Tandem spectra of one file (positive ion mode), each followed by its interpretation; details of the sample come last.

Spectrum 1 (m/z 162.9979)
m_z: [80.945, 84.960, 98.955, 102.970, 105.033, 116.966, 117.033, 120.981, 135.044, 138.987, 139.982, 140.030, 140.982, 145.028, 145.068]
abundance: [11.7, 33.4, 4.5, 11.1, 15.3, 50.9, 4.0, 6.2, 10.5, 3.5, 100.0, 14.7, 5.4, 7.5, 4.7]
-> Likely inorganic or metal-containing ion. This scan alone may not settle the call. It comes off at 0.8 min.

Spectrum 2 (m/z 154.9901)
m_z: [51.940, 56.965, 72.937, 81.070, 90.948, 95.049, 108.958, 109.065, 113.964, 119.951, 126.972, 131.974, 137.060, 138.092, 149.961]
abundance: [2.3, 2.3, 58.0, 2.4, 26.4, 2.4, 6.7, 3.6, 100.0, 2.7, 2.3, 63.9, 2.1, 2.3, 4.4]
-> Likely inorganic or metal-containing ion. It comes off at 0.8 min.

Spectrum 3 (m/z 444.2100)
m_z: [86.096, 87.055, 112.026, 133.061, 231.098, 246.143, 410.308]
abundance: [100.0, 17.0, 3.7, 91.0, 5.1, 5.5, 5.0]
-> Likely formula C18H29N5O8 ([M+H]+, ion C18H30N5O8+). It comes off at 0.9 min.
Chance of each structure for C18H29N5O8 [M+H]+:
  CC(C)CC(NC(=O)C(CO)NC(=O)C1CCC(=O)N1)C(=O)NC(CC(N)=O)C(=O)O (in silico), p=0.16
  none of these, p=0.84
Assigned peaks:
  86.096: C5H12N+
  87.055: C3H7N2O+
  133.061: C4H9N2O3+
  231.098: C9H15N2O5+

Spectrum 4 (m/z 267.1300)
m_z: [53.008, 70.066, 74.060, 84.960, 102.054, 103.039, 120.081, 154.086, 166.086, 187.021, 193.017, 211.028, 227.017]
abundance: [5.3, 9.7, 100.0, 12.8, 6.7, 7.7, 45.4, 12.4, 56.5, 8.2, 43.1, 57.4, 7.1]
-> Fragments with one fitting formula: 154.086 C8H12NO2+, 103.039 C4H7O3+, 102.054 C4H8NO2+, 74.060 C3H8NO+. Formula: undetermined. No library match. It comes off at 0.9 min.

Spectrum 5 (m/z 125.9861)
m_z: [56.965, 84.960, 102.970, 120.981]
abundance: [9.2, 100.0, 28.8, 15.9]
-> Likely calcium adduct ion: CaC3H4NO2+. It comes off at 1.1 min.

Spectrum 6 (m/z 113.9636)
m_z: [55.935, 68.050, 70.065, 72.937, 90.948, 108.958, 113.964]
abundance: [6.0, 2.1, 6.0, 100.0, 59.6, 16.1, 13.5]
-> Likely iron adduct ion: FeC2H4NO+. It comes off at 1.1 min.

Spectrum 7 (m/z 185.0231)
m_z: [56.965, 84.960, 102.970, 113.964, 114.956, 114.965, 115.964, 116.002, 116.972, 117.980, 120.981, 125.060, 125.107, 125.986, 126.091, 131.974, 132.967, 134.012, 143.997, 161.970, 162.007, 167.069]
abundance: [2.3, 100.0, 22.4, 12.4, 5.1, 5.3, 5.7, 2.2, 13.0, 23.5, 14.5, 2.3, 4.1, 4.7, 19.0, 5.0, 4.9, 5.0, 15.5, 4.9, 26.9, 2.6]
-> Likely inorganic or metal-containing ion. It comes off at 0.8 min.

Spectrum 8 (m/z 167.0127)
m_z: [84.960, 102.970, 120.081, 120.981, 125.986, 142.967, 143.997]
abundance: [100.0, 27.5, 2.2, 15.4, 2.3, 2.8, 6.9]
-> Likely inorganic or metal-containing ion. It comes off at 1.1 min.

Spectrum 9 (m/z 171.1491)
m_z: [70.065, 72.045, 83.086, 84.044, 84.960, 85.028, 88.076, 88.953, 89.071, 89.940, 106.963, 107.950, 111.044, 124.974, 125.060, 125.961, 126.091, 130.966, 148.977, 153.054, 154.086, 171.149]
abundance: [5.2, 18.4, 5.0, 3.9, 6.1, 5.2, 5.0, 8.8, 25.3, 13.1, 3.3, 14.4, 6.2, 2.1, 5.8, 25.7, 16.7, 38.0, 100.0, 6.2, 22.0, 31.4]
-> Best ion formula, uncertain: C9H19N2O+. Much of the strong signal is not assigned to this ion. It comes off at 1.1 min.

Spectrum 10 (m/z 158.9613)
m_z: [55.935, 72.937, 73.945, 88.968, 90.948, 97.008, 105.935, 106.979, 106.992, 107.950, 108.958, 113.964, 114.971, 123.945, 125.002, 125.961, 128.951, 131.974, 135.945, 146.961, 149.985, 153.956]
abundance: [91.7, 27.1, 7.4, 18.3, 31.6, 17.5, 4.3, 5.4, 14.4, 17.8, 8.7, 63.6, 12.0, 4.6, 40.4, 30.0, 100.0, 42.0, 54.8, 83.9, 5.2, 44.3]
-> Likely inorganic or metal-containing ion. It comes off at 1.1 min.

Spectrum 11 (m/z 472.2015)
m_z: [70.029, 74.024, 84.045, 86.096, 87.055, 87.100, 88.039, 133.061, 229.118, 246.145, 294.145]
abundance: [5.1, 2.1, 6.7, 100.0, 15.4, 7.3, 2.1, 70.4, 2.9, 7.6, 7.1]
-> Best ion formula, uncertain: C19H30N5O9+. It comes off at 0.9 min.
Chance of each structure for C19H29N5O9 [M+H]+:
  CC(C)CC(NC(=O)C(CC(=O)O)NC(=O)C1CCC(=O)N1)C(=O)NC(CC(N)=O)C(=O)O (in silico), p=0.15
  none of these, p=0.85
Assigned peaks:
  70.029: C3H4NO+
  84.045: C4H6NO+
  86.096: C5H12N+
  87.055: C3H7N2O+
  133.061: C4H9N2O3+
  246.145: C10H20N3O4+
  294.145: C14H20N3O4+

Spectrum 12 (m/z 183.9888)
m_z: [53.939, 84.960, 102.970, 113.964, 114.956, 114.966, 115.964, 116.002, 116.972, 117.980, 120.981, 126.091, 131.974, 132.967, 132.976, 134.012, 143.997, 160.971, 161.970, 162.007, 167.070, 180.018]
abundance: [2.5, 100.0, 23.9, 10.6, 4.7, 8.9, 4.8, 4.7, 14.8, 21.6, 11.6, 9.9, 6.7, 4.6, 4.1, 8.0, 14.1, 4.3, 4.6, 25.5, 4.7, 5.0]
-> Likely inorganic or metal-containing ion. It comes off at 0.9 min.

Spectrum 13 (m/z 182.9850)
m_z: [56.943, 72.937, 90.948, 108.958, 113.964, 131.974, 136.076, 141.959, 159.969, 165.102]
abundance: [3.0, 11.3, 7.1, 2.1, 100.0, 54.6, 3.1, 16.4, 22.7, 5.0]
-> Likely inorganic or metal-containing ion. It comes off at 0.7 min.

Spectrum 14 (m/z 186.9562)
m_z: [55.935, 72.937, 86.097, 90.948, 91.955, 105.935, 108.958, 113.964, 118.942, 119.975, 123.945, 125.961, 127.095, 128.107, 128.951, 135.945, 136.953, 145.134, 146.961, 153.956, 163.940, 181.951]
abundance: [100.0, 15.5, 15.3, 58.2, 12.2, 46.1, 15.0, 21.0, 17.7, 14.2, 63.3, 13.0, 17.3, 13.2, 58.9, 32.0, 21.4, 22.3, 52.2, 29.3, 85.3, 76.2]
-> Likely inorganic or metal-containing ion. It comes off at 0.7 min.

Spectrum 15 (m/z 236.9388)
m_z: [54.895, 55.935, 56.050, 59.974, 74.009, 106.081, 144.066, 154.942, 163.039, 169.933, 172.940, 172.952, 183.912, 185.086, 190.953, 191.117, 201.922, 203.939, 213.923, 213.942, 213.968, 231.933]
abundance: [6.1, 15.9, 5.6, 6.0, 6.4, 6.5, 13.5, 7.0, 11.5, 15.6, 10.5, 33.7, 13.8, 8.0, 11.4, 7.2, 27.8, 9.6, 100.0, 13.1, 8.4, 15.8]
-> Likely inorganic or metal-containing ion. It comes off at 0.8 min.

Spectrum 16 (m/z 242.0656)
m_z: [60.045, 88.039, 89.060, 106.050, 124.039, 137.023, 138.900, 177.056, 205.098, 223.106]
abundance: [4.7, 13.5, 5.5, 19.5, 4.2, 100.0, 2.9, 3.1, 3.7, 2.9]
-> Tentatively N-(2,3-Dihydroxybenzoyl)-serine, O=C(NC(CO)C(=O)O)c1cccc(O)c1O (C10H11NO6, [M+H]+). Likely class: Carboxylic acids and derivatives. It comes off at 0.8 min.
Chance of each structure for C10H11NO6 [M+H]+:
  N-(2,3-Dihydroxybenzoyl)-serine, O=C(NC(CO)C(=O)O)c1cccc(O)c1O, p=0.52
  2-[(2,4-dihydroxybenzoyl)amino]-3-hydroxypropanoic acid, O=C(NC(CO)C(=O)O)c1ccc(O)cc1O, p=0.14
  2-[(2,6-dihydroxybenzoyl)amino]-3-hydroxypropanoic acid, O=C(NC(CO)C(=O)O)c1c(O)cccc1O, p=0.07
  none of these, p=0.27
Assigned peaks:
  60.045: C2H6NO+
  88.039: C3H6NO2+
  89.060: C4H9O2+
  106.050: C3H8NO3+
  124.039: C6H6NO2+
  137.023: C7H5O3+

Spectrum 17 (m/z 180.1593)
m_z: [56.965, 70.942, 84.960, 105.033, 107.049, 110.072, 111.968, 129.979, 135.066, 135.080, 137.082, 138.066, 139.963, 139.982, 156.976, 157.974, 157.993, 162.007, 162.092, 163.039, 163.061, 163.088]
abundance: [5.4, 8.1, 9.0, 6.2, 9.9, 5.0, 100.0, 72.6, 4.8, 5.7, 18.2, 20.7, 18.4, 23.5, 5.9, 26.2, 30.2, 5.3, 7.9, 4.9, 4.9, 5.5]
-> Likely inorganic or metal-containing ion. It comes off at 0.7 min.

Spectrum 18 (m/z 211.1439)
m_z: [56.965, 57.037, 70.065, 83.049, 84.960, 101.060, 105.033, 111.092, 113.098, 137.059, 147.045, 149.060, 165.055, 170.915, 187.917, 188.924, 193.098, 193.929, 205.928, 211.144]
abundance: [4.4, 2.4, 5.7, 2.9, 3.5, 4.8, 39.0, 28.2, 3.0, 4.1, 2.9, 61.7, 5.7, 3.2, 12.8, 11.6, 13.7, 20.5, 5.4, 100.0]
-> Best ion formula, uncertain: C11H19N2O2+. It comes off at 0.9 min.

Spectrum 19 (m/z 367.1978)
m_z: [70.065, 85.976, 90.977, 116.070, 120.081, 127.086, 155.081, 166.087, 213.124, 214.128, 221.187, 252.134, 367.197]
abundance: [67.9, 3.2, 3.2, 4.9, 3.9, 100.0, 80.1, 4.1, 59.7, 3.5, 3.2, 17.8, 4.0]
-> Tentatively NCC(=O)N1CCCC1C(=O)N1CCCC1C(=O)N1CCCC1C(=O)O or a related isomer (C17H26N4O5, [M+H]+). Likely class: Polypeptides. It comes off at 0.9 min.
Chance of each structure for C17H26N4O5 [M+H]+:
  NCC(=O)N1CCCC1C(=O)N1CCCC1C(=O)N1CCCC1C(=O)O, p=0.65
  none of these, p=0.35
Assigned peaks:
  70.065: C4H8N+
  116.070: C5H10NO2+
  127.086: C6H11N2O+
  155.081: C7H11N2O2+
  166.087: C9H12NO2+
  213.124: C10H17N2O3+
  252.134: C12H18N3O3+
  367.197: precursor

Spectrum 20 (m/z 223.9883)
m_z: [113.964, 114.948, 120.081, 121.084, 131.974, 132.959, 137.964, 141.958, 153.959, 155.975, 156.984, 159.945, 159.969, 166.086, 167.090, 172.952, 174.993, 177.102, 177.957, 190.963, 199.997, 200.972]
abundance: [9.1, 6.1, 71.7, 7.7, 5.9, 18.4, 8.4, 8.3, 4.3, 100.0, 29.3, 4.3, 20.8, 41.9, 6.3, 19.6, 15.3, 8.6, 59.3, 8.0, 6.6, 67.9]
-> Likely inorganic or metal-containing ion. It comes off at 0.9 min.

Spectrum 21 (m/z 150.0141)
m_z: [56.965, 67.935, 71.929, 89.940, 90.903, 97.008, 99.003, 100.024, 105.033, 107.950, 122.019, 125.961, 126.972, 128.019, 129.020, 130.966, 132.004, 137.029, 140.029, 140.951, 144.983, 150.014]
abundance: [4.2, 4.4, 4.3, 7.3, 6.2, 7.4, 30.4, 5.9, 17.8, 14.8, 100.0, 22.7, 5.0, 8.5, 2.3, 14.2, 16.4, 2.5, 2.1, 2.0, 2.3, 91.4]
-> Neutral losses: H2O to 132.004, CO to 122.019. Formula: undetermined. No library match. It comes off at 0.9 min.

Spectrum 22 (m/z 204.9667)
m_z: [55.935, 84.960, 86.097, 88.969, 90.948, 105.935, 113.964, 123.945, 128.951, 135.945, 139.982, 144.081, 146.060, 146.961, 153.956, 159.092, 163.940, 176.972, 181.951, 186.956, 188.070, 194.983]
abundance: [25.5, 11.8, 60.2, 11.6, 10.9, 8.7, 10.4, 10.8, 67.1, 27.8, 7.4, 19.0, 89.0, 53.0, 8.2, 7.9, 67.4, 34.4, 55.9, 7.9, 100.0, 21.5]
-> Likely inorganic or metal-containing ion. It comes off at 1.0 min.

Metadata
Species: Homo sapiens
Instrument: Q Exactive
Preparation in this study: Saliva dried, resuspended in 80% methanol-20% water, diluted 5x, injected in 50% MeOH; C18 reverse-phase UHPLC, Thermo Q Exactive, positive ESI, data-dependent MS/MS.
Sample metadata: material: saliva; extract: 80% methanol; time: 12:00 h
Title: SEED - Saliva Dataset
